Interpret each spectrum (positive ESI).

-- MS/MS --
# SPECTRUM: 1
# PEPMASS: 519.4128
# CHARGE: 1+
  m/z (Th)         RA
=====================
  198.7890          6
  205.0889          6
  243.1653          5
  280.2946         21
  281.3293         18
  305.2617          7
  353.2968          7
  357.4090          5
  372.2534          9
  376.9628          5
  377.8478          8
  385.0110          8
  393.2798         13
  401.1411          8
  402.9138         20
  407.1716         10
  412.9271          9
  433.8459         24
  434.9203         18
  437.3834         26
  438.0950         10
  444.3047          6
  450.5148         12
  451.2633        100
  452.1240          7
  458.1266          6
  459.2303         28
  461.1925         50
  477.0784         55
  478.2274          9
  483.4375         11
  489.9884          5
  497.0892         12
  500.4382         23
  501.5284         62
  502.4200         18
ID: Ion formula probably C31H55N2O4+. This ion alone may not settle the call. Much of the strong signal is not assigned to this ion. Retention 30.8 min.

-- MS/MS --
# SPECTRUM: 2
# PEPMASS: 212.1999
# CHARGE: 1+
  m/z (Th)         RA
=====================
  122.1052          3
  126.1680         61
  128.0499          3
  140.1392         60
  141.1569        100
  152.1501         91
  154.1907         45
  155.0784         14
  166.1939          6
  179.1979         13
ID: Ion formula probably C13H26NO+. Much of the strong signal is not assigned to this ion. Retention 30.9 min.

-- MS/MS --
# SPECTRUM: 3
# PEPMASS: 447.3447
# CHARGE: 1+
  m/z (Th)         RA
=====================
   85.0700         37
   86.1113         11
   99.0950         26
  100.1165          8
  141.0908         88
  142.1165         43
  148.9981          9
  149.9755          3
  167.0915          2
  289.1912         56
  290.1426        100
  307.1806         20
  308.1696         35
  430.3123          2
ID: Ion formula probably C28H47O4+. This scan alone may not settle the call. Much of the strong signal is not assigned to this ion. Retention 31.1 min.

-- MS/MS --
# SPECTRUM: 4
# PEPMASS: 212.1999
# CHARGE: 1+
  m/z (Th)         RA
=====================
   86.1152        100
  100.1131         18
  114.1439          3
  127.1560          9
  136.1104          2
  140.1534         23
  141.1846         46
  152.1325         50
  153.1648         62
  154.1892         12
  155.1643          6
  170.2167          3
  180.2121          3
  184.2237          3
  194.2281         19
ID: Ion formula probably C13H26NO+. This scan alone may not settle the call. Much of the strong signal is not assigned to this ion. Retention 31.1 min.

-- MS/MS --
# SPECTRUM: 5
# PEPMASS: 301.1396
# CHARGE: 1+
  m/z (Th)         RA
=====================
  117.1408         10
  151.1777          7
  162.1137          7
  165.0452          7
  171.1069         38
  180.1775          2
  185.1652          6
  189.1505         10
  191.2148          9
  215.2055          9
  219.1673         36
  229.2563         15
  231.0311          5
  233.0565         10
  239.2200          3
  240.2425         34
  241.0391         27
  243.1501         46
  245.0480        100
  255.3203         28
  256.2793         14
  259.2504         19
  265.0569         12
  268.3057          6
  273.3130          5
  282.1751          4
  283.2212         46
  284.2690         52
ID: Ion formula probably C16H22NaO4+. This scan alone may not settle the call. Much of the strong signal is not assigned to this ion. Retention 31.1 min.

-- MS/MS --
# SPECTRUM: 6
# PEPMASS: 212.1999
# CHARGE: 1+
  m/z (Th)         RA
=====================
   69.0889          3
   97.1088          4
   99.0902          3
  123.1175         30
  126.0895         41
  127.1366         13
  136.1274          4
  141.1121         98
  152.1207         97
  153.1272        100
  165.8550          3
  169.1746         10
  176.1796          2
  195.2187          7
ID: Ion formula probably C13H26NO+. Retention 31.2 min.

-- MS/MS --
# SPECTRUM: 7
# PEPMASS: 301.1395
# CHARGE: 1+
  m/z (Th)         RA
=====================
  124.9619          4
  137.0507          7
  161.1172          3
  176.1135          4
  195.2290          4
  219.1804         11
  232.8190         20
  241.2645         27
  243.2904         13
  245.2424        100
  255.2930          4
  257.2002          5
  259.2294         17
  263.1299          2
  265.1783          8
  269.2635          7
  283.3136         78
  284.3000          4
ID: Ion formula probably C16H22NaO4+. This scan alone may not settle the call. Retention 31.3 min.

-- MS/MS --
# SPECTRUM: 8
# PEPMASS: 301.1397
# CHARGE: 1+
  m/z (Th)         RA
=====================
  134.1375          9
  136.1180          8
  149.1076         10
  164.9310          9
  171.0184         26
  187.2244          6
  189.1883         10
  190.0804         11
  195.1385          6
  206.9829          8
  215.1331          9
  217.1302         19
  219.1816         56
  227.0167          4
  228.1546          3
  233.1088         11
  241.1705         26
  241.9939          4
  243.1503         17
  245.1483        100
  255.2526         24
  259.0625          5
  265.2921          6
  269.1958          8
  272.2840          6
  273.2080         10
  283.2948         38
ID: Ion formula probably C16H22NaO4+. This scan alone may not settle the call. Retention 31.4 min.

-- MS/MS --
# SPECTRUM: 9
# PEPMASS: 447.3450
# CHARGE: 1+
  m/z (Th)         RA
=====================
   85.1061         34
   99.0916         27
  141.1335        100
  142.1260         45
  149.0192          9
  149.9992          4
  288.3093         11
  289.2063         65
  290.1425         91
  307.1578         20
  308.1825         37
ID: Ion formula probably C28H47O4+. This scan alone may not settle the call. Much of the strong signal is not assigned to this ion. Retention 31.5 min.

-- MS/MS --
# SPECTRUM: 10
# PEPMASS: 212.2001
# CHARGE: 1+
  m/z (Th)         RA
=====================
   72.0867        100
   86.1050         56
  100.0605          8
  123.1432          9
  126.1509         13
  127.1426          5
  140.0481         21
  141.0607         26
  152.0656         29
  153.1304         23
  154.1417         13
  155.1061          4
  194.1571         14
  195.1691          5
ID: Ion formula probably C13H26NO+. This scan alone may not settle the call. Much of the strong signal is not assigned to this ion. Retention 31.6 min.

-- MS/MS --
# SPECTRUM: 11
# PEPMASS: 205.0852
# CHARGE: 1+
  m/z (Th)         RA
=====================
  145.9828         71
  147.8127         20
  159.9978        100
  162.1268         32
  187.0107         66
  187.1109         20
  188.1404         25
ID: Ion formula probably C12H13O3+. This scan alone may not settle the call. Retention 31.6 min.

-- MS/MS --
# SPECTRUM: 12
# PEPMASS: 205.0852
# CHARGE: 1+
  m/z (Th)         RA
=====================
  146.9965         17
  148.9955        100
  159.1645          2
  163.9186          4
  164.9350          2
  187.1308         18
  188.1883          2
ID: Ion formula probably C12H13O3+. This scan alone may not settle the call. Much of the strong signal is not assigned to this ion. Retention 31.7 min.

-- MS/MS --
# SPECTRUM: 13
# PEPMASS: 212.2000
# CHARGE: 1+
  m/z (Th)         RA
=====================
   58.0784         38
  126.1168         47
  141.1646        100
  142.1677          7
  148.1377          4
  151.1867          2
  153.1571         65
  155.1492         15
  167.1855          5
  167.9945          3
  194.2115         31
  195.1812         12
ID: Ion formula probably C13H26NO+. This scan alone may not settle the call. Much of the strong signal is not assigned to this ion. Retention 31.7 min.

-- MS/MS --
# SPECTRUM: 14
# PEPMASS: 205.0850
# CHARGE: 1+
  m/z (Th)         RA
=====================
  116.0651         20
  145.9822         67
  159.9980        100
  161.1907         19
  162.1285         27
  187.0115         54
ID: Ion formula probably C12H13O3+. This scan alone may not settle the call. Retention 31.8 min.

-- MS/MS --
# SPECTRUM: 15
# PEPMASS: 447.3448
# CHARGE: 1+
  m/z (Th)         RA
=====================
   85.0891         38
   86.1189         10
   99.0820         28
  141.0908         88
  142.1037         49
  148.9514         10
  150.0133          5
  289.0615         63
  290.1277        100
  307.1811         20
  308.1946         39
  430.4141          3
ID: Ion formula probably C28H47O4+. Much of the strong signal is not assigned to this ion. Retention 31.9 min.

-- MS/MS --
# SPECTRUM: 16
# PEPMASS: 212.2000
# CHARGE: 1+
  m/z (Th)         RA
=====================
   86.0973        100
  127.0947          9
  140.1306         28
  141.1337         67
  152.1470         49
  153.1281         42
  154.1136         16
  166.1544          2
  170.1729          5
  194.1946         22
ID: Ion formula probably C13H26NO+. This scan alone may not settle the call. Much of the strong signal is not assigned to this ion. Retention 31.9 min.

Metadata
Sample origin: Homo sapiens
MS platform: LTQ Velos ETD
Clinical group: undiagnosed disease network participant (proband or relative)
Material: blood plasma
Method: LC-MS/MS lipidomics positive mode
Dataset: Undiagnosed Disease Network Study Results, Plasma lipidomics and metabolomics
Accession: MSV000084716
